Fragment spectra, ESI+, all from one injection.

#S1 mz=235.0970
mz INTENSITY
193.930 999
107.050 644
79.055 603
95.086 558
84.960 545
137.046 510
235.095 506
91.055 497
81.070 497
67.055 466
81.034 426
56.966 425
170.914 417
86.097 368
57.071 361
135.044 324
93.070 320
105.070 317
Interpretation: Small ions: 107.050 C7H7O+, 95.086 C7H11+, 91.055 C7H7+, 86.097 C5H12N+, 81.070 C6H9+, 81.034 C5H5O+, 79.055 C6H7+, 67.055 C5H7+. Retention time: 2.1 min.

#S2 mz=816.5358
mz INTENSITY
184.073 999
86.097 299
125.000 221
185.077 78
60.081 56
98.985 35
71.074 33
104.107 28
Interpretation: Small ions: 86.097 C5H12N+, 60.081 C3H10N+. Retention time: 3.2 min.

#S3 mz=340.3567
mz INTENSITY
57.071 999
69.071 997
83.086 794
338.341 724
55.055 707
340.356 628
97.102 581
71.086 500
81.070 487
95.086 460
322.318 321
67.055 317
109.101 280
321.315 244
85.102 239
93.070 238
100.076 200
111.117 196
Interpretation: Formula candidates: C22H46NO+ 0.87. If right, neutral C22H45NO, [M+H]+. Assuming C22H46NO+: fragments: 69.071 C5H9+, 57.071 C4H9+. Retention time: 3.6 min.

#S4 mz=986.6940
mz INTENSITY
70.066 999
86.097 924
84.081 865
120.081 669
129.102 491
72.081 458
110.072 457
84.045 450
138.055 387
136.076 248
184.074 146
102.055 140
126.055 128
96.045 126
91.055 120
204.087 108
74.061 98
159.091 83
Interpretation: Small ions: 120.081 C8H10N+, 110.072 C5H8N3+, 102.055 C4H8NO2+, 86.097 C5H12N+, 84.081 C5H10N+, 84.045 C4H6NO+, 72.081 C4H10N+, 70.066 C4H8N+. Retention time: 5.8 min.

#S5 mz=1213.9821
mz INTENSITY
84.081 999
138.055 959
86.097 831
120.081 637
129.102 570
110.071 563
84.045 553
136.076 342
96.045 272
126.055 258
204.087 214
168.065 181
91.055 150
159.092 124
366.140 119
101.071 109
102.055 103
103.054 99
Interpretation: Small ions: 159.092 C10H11N2+, 120.081 C8H10N+, 110.071 C5H8N3+, 96.045 C5H6NO+, 91.055 C7H7+, 86.097 C5H12N+, 84.081 C5H10N+, 84.045 C4H6NO+. Retention time: 5.9 min.

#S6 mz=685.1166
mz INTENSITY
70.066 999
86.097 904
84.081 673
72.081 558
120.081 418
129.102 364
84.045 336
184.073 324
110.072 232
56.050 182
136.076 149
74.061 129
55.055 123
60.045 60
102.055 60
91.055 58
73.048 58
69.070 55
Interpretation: Formula candidates: C18H29N4O24+ 0.17. Small ions: 120.081 C8H10N+, 110.072 C5H8N3+, 86.097 C5H12N+, 84.081 C5H10N+, 84.045 C4H6NO+, 72.081 C4H10N+, 70.066 C4H8N+, 56.050 C3H6N+. Retention time: 5.9 min.

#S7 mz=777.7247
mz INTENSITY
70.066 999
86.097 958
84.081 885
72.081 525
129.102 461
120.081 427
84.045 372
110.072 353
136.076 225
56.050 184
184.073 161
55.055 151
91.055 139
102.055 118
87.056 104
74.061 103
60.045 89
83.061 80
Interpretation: Small ions: 120.081 C8H10N+, 110.072 C5H8N3+, 86.097 C5H12N+, 84.081 C5H10N+, 84.045 C4H6NO+, 72.081 C4H10N+, 70.066 C4H8N+, 56.050 C3H6N+. Retention time: 5.9 min.

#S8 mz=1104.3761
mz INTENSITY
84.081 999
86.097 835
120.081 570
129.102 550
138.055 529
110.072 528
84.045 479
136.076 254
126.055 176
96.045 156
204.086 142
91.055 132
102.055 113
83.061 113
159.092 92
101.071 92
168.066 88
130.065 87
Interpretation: Small ions: 120.081 C8H10N+, 110.072 C5H8N3+, 102.055 C4H8NO2+, 96.045 C5H6NO+, 91.055 C7H7+, 86.097 C5H12N+, 84.081 C5H10N+, 84.045 C4H6NO+. Retention time: 5.9 min.

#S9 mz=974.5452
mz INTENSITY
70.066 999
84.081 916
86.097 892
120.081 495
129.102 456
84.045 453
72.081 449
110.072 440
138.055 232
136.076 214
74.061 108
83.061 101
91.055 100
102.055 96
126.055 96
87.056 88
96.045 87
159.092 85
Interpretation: Small ions: 120.081 C8H10N+, 110.072 C5H8N3+, 86.097 C5H12N+, 84.081 C5H10N+, 84.045 C4H6NO+, 74.061 C3H8NO+, 72.081 C4H10N+, 70.066 C4H8N+. Retention time: 6.0 min.

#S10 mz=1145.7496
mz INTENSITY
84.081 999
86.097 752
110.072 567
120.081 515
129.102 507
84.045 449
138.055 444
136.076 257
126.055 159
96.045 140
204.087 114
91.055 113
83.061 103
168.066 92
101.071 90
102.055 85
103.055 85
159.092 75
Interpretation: Small ions: 126.055 C6H8NO2+, 120.081 C8H10N+, 110.072 C5H8N3+, 96.045 C5H6NO+, 91.055 C7H7+, 86.097 C5H12N+, 84.081 C5H10N+, 84.045 C4H6NO+. Retention time: 6.0 min.

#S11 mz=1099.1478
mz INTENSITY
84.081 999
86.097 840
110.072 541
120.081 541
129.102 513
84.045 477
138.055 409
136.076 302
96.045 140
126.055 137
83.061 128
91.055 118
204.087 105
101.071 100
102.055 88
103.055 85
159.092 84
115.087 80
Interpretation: Small ions: 120.081 C8H10N+, 110.072 C5H8N3+, 96.045 C5H6NO+, 91.055 C7H7+, 86.097 C5H12N+, 84.081 C5H10N+, 84.045 C4H6NO+, 83.061 C4H7N2+. Retention time: 6.0 min.

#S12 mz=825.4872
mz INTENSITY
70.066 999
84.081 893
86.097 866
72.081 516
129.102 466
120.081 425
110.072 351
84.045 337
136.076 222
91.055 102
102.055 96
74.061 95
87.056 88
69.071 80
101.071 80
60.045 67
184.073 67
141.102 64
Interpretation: Small ions: 120.081 C8H10N+, 110.072 C5H8N3+, 91.055 C7H7+, 86.097 C5H12N+, 84.081 C5H10N+, 84.045 C4H6NO+, 72.081 C4H10N+, 70.066 C4H8N+. Retention time: 6.0 min.

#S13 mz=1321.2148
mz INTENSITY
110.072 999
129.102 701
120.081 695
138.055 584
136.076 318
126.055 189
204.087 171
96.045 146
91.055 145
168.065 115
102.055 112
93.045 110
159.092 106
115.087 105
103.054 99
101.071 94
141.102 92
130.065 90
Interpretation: Small ions: 159.092 C10H11N2+, 120.081 C8H10N+, 115.087 C5H11N2O+, 110.072 C5H8N3+, 102.055 C4H8NO2+, 96.045 C5H6NO+, 93.045 C5H5N2+, 91.055 C7H7+. Retention time: 6.0 min.

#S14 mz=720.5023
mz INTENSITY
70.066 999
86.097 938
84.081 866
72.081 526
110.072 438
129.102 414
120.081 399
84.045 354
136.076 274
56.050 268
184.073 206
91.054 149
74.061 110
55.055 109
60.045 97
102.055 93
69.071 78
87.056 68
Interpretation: Small ions: 120.081 C8H10N+, 110.072 C5H8N3+, 86.097 C5H12N+, 84.081 C5H10N+, 84.045 C4H6NO+, 72.081 C4H10N+, 70.066 C4H8N+, 56.050 C3H6N+. Retention time: 6.0 min.

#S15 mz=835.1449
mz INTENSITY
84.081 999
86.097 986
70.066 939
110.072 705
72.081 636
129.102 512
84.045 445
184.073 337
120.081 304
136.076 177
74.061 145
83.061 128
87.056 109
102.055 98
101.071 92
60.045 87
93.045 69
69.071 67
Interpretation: Small ions: 120.081 C8H10N+, 110.072 C5H8N3+, 86.097 C5H12N+, 84.081 C5H10N+, 84.045 C4H6NO+, 74.061 C3H8NO+, 72.081 C4H10N+, 70.066 C4H8N+. Retention time: 6.0 min.

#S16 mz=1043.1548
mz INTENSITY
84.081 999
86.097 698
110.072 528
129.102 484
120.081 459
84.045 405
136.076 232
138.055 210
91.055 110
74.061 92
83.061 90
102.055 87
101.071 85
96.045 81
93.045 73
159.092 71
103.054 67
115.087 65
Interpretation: Small ions: 120.081 C8H10N+, 110.072 C5H8N3+, 91.055 C7H7+, 86.097 C5H12N+, 84.081 C5H10N+, 84.045 C4H6NO+, 83.061 C4H7N2+, 74.061 C3H8NO+. Retention time: 6.1 min.

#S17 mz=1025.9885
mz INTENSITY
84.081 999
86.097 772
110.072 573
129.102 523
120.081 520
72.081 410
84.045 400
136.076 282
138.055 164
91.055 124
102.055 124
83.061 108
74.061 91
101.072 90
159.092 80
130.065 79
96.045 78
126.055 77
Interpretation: Small ions: 120.081 C8H10N+, 110.072 C5H8N3+, 102.055 C4H8NO2+, 91.055 C7H7+, 86.097 C5H12N+, 84.081 C5H10N+, 84.045 C4H6NO+, 72.081 C4H10N+. Retention time: 6.1 min.

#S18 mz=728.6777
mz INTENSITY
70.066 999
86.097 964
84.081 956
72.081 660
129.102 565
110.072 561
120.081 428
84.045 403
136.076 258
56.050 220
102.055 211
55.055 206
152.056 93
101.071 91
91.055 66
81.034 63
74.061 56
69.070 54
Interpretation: Small ions: 120.081 C8H10N+, 110.072 C5H8N3+, 86.097 C5H12N+, 84.081 C5H10N+, 84.045 C4H6NO+, 72.081 C4H10N+, 70.066 C4H8N+, 56.050 C3H6N+. Retention time: 6.2 min.

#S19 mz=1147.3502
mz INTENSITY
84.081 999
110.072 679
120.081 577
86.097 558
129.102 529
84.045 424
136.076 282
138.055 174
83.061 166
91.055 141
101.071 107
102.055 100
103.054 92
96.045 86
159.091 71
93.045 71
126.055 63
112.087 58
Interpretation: Small ions: 136.076 C8H10NO+, 120.081 C8H10N+, 110.072 C5H8N3+, 91.055 C7H7+, 86.097 C5H12N+, 84.081 C5H10N+, 84.045 C4H6NO+, 83.061 C4H7N2+. Retention time: 6.2 min.

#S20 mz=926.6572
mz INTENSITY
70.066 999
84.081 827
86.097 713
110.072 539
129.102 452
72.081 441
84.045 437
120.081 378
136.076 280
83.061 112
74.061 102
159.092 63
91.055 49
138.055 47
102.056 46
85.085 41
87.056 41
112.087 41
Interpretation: Small ions: 120.081 C8H10N+, 110.072 C5H8N3+, 86.097 C5H12N+, 84.081 C5H10N+, 84.045 C4H6NO+, 83.061 C4H7N2+, 72.081 C4H10N+, 70.066 C4H8N+. Retention time: 6.2 min.

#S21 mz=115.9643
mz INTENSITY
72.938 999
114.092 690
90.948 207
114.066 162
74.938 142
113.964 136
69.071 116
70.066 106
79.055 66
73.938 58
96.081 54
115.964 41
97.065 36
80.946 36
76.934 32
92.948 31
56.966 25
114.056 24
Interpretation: Unknown. Retention time: 7.5 min.

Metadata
Source: Mus musculus
MS platform: Q Exactive
Preparation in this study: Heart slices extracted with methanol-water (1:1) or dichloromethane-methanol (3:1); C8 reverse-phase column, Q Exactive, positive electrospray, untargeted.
Extract: methanol-water (1:1)
Material: heart slices
Method: C8 column, positive mode, Q Exactive
Latitude and longitude as deposited: 35.19 N, 97.44 W
Dataset: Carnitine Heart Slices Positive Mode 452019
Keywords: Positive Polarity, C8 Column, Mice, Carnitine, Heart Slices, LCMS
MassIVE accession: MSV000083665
